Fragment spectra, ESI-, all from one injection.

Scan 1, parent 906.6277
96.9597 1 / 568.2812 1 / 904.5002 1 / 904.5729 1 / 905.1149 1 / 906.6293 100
Best ion formula, uncertain: C51H89NO10P-. The spectrum may be mixed. RT 11.8 min.

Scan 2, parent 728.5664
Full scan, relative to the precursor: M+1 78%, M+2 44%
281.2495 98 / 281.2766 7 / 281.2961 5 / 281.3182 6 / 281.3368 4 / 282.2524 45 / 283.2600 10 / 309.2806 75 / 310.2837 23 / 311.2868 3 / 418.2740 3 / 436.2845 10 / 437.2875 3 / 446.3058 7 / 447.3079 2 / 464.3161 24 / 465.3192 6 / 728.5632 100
C41H79NO7P-; most likely C41H80NO7P as [M-H]-. No structure assigned. Likely class: Glycerophospholipids. (p = 0.95). RT 12.8 min.
Peak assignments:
  281.2495 C18H33O2-
  309.2806 C20H37O2-
  436.2845 C21H43NO6P-
  446.3058 C23H45NO5P-
  464.3161 C23H47NO6P-
  728.5632 C41H79NO7P- (precursor)

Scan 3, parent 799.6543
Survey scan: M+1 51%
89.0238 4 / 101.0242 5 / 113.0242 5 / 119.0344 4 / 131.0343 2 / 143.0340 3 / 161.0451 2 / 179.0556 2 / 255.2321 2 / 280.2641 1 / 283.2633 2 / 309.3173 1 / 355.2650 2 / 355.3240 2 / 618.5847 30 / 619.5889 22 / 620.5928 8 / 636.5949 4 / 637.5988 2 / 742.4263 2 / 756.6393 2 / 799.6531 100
Probably HexCer 40:1;O3, C46H89NO9, as [M-H]-. The selected precursor is its M+1 isotope peak. (p = 0.89). RT 12.6 min.

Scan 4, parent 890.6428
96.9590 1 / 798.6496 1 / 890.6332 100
A weak lead: SHexCer 42:1;O2, C48H93NO11S, [M-H]-. (p = 0.68) The spectrum may be mixed. RT 12.4 min.
Peak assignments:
  96.9590 HO4S-
  798.6496 C46H88NO9-
  890.6332 C48H92NO11S- (precursor)

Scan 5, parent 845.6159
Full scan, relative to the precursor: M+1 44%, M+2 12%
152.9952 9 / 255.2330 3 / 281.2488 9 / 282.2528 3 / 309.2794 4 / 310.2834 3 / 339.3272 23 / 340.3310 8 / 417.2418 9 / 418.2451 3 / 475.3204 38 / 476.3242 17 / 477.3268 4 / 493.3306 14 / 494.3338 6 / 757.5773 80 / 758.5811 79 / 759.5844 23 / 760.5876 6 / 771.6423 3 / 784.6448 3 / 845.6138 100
Probably PS 40:1, C46H88NO10P, as [M-H]-. The selected precursor is its M+1 isotope peak. (p = 0.83). RT 12.6 min.

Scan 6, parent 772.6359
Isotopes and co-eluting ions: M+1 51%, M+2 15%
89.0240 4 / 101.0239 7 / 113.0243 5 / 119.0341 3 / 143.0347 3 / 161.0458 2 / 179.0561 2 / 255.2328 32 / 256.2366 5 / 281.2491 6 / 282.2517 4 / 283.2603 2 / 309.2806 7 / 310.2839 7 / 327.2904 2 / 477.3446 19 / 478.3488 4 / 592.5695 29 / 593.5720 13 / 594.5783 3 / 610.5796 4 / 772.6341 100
Losses from the precursor: C6H10O5 to 610.5796, C6H12O6 to 592.5695. RT 12.1 min.

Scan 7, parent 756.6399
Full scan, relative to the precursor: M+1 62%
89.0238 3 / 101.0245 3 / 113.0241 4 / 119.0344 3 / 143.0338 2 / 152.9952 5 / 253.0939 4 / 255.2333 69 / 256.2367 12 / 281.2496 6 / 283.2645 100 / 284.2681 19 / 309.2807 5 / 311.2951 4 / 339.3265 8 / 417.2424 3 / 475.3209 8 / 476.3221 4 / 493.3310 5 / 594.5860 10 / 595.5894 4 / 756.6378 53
C44H86NO8-; most likely C44H87NO8 as [M-H]-. No structure assigned. (p = 0.86). RT 12.5 min.
Peak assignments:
  113.0241 C5H5O3-
  255.2333 C16H31O2-
  281.2496 C18H33O2-
  283.2645 C18H35O2-
  309.2807 C20H37O2-
  311.2951 C20H39O2-
  339.3265 C22H43O2-
  476.3221 C24H46NO8-
  594.5860 C38H76NO3-
  756.6378 C44H86NO8- (precursor)

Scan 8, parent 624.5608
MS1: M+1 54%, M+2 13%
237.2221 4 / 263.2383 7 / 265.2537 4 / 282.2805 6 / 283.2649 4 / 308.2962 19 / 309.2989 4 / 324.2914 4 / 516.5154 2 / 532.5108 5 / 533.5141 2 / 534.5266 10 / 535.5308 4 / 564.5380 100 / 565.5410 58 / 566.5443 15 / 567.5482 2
A weak lead: Cer 36:1;O2, C36H71NO3, [M+CH3COO]-. (p = 0.82). RT 11.7 min.
Peak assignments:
  237.2221 C16H29O-
  263.2383 C18H31O-
  282.2805 C18H36NO-
  283.2649 C18H35O2-
  308.2962 C20H38NO-
  324.2914 C20H38NO2-
  532.5108 C35H66NO2-
  534.5266 C35H68NO2-
  564.5380 C36H70NO3-

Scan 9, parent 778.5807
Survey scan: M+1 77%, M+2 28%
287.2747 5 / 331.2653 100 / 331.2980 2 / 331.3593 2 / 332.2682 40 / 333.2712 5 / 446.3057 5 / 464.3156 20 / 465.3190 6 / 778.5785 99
A weak lead: PE O-40:5, C45H82NO7P, [M-H]-. (p = 0.57). RT 12.8 min.
Peak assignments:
  287.2747 C21H35-
  331.2653 C22H35O2-
  446.3057 C23H45NO5P-
  464.3156 C23H47NO6P-
  778.5785 C45H81NO7P- (precursor)

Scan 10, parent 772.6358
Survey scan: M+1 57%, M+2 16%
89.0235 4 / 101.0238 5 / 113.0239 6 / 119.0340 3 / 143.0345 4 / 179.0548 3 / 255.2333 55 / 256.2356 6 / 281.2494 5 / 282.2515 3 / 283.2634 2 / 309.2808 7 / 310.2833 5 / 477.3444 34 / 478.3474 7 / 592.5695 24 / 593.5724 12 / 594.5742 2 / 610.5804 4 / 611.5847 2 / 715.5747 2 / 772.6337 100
Losses from the precursor: C6H12O6 to 592.5695. RT 12.1 min.

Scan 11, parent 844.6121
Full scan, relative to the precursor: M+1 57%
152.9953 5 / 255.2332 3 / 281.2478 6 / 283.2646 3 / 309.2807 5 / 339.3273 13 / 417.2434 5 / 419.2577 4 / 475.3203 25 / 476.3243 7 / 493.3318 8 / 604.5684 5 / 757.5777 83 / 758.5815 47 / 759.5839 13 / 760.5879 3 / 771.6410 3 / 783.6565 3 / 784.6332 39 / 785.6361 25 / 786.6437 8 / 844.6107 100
C46H87NO10P-; most likely C46H88NO10P as [M-H]-. No structure assigned. RT 12.4 min.

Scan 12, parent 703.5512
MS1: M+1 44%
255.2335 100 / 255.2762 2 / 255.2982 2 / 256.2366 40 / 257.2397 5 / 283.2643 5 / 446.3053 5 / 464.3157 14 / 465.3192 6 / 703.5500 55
Probably PE O-34:1, C39H78NO7P, as [M-H]-. The selected precursor is its M+1 isotope peak. (p = 0.85). RT 12.6 min.

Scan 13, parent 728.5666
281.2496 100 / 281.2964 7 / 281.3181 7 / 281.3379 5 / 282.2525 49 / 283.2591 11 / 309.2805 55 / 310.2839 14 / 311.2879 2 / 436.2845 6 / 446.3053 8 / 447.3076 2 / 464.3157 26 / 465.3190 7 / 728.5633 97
C41H79NO7P-; most likely C41H80NO7P as [M-H]-. No structure assigned. Likely class: Glycerophospholipids. (p = 0.95) The spectrum may be mixed. RT 12.9 min.
Peak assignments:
  281.2496 C18H33O2-
  309.2805 C20H37O2-
  436.2845 C21H43NO6P-
  446.3053 C23H45NO5P-
  464.3157 C23H47NO6P-
  728.5633 C41H79NO7P- (precursor)

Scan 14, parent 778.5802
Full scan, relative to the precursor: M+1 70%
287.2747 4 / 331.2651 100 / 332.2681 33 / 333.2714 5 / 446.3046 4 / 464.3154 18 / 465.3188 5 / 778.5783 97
A weak lead: PE O-40:5, C45H82NO7P, [M-H]-. (p = 0.57). RT 12.8 min.
Peak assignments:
  331.2651 C22H35O2-
  446.3046 C23H45NO5P-
  464.3154 C23H47NO6P-
  778.5783 C45H81NO7P- (precursor)

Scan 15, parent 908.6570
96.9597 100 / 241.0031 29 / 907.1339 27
Probably SHexCer 42:0;O3, C48H95NO12S, as [M-H]-. (p = 0.82) The spectrum may be mixed. RT 11.9 min.
Peak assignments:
  96.9597 HO4S-
  241.0031 C6H9O8S-

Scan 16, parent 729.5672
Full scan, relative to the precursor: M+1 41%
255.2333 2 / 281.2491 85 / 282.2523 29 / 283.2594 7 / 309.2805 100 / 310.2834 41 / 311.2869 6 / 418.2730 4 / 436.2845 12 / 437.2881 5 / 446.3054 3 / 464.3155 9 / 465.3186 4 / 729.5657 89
Probably PE O-36:2, C41H80NO7P, as [M-H]-. The selected precursor is its M+1 isotope peak. (p = 0.76). RT 12.7 min.

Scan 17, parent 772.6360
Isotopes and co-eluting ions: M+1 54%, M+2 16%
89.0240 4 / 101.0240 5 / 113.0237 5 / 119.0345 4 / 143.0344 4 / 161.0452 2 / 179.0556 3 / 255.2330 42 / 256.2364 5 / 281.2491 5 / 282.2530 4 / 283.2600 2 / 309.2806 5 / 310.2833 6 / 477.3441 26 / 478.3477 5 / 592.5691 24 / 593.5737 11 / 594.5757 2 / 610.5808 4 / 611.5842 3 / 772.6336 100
Losses from the precursor: C6H10O5 to 610.5808, C6H12O6 to 592.5691. RT 12.1 min.

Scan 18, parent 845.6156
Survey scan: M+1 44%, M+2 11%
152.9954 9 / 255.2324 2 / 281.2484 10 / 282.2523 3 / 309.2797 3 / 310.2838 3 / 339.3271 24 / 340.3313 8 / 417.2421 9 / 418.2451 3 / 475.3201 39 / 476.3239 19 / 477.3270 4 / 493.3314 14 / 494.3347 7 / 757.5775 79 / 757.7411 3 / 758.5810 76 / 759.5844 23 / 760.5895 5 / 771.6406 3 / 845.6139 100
Probably PS 40:1, C46H88NO10P, as [M-H]-. The selected precursor is its M+1 isotope peak. (p = 0.86). RT 12.6 min.

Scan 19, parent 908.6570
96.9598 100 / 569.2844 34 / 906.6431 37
Probably SHexCer 42:0;O3, C48H95NO12S, as [M-H]-. (p = 0.78) The spectrum may be mixed. RT 11.8 min.
Peak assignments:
  96.9598 HO4S-

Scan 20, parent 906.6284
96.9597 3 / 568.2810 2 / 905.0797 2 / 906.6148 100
Best ion formula, uncertain: C51H89NO10P-. The spectrum may be mixed. RT 11.9 min.

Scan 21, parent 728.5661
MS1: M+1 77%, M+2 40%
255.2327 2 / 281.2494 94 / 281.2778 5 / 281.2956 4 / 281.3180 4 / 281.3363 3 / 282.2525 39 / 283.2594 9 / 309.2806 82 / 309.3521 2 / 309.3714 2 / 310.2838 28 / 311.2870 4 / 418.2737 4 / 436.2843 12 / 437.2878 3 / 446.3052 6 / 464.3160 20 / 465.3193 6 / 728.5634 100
C41H79NO7P-; most likely C41H80NO7P as [M-H]-. No structure assigned. Likely class: Glycerophospholipids. (p = 0.96). RT 12.8 min.
Peak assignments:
  281.2494 C18H33O2-
  309.2806 C20H37O2-
  436.2843 C21H43NO6P-
  446.3052 C23H45NO5P-
  464.3160 C23H47NO6P-
  728.5634 C41H79NO7P- (precursor)

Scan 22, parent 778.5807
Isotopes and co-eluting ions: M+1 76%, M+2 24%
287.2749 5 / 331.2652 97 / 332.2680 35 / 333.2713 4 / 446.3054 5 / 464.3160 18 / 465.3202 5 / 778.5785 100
A weak lead: PE O-40:5, C45H82NO7P, [M-H]-. (p = 0.57). RT 12.8 min.
Peak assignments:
  287.2749 C21H35-
  331.2652 C22H35O2-
  446.3054 C23H45NO5P-
  464.3160 C23H47NO6P-
  778.5785 C45H81NO7P- (precursor)

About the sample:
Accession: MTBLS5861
